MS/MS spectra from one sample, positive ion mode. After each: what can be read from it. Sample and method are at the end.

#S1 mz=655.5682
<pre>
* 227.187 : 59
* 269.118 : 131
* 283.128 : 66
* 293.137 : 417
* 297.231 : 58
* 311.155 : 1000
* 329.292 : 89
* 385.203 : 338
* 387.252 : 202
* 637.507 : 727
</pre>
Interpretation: The ion is C43H75O4+. A better scan would help confirm this. Much of the strong signal is not assigned to this ion. Observed at 24.3 min.

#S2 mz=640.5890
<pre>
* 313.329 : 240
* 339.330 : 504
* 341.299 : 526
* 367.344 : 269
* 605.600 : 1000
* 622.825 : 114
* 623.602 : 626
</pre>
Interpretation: Best ion formula, uncertain: C39H78NO5+. Much of the strong signal is not assigned to this ion. Observed at 24.5 min.

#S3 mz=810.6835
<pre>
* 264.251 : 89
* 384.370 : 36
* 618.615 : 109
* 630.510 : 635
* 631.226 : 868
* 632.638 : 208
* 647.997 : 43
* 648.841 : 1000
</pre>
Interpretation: Best ion formula, uncertain: C48H92NO8+. Much of the strong signal is not assigned to this ion. Observed at 24.5 min.

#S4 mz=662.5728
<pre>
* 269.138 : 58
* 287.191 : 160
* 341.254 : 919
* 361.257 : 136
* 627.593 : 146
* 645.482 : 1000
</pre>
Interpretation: Best ion formula, uncertain: C41H76NO5+. A better scan would help confirm this. Much of the strong signal is not assigned to this ion. Observed at 23.6 min.

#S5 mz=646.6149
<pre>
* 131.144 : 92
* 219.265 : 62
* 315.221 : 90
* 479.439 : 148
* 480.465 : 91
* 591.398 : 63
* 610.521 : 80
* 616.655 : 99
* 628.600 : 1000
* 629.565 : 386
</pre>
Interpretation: Best ion formula, uncertain: C42H80NO3+. Observed at 24.0 min.

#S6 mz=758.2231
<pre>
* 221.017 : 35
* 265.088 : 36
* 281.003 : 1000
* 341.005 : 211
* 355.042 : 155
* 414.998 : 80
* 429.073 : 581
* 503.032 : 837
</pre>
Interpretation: Likely siloxane background ion. A better scan would help confirm this. Confidence 0.93. Observed at 24.0 min.

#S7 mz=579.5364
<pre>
* 95.086 : 433 [C7H11+]
* 97.101 : 196 [C7H13+]
* 109.102 : 338 [C8H13+]
* 123.117 : 189 [C9H15+]
* 137.133 : 96 [C10H17+]
* 239.238 : 163 [C16H31O+]
* 267.269 : 99 [C18H35O+]
* 327.079 : 115
* 453.221 : 121
* 579.537 : 1000 [C37H71O4+ precursor]
</pre>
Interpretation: Best ion formula, uncertain: C37H71O4+. Observed at 24.5 min.

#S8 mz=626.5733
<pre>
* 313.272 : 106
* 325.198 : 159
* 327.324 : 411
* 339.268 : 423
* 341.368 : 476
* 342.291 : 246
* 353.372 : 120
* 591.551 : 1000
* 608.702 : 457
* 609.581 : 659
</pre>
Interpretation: Best ion formula, uncertain: C38H76NO5+. Much of the strong signal is not assigned to this ion. Observed at 24.1 min.

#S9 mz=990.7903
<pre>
* 282.240 : 581
* 310.363 : 317
* 439.522 : 116
* 583.556 : 307
* 599.540 : 141 [C40H71O3+]
* 611.650 : 150 [C44H83+]
* 681.543 : 396 [C37H78O8P+]
* 708.615 : 101
* 709.627 : 1000 [C44H86O4P+]
* 972.766 : 311
</pre>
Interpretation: Best ion formula, uncertain: C59H109NO8P+. A better scan would help confirm this. Confidence 0.71. Observed at 24.3 min.

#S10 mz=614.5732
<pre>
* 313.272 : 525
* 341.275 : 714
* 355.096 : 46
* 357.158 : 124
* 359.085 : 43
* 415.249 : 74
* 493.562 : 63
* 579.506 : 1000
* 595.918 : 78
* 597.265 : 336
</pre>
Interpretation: Best ion formula, uncertain: C37H76NO5+. Much of the strong signal is not assigned to this ion. Observed at 24.5 min.

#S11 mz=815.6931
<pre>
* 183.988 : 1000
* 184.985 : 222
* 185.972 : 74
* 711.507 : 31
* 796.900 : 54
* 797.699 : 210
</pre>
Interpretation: Best ion formula, uncertain: C47H94N2O6P+. The selected precursor is its M+2 isotope peak. Observed at 23.8 min.

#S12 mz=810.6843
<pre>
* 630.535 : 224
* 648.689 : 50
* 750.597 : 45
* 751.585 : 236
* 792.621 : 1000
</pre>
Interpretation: Best ion formula, uncertain: C48H92NO8+. Much of the strong signal is not assigned to this ion. Observed at 23.8 min.

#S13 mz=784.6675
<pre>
* 391.303 : 109
* 392.278 : 613
* 393.284 : 728 [C20H41O7+]
* 394.301 : 267
* 604.583 : 141 [C43H74N+]
* 622.580 : 42 [C39H76NO4+]
* 643.588 : 143 [C39H79O6+]
* 766.588 : 1000
</pre>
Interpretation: Best ion formula, uncertain: C46H90NO8+. A better scan would help confirm this. Confidence 0.75. Observed at 23.9 min.

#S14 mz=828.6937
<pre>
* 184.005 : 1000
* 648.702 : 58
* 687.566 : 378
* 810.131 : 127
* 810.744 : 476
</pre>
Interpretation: Best ion formula, uncertain: C48H94NO9+. A better scan would help confirm this. Much of the strong signal is not assigned to this ion. Observed at 24.5 min.

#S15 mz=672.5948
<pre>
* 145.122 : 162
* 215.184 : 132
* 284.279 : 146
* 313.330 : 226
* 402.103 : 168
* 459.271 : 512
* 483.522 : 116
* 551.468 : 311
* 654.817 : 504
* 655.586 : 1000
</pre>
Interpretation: Best ion formula, uncertain: C43H78NO4+. A better scan would help confirm this. Much of the strong signal is not assigned to this ion. Observed at 24.3 min.

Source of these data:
Source: Homo sapiens
Acquired on: LTQ Orbitrap Velos
Preparation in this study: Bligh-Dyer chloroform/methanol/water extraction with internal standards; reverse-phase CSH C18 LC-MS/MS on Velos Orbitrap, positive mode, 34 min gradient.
Treatment: mock infection
Material: cells
Strain: HEK293T-ACE2
Dataset: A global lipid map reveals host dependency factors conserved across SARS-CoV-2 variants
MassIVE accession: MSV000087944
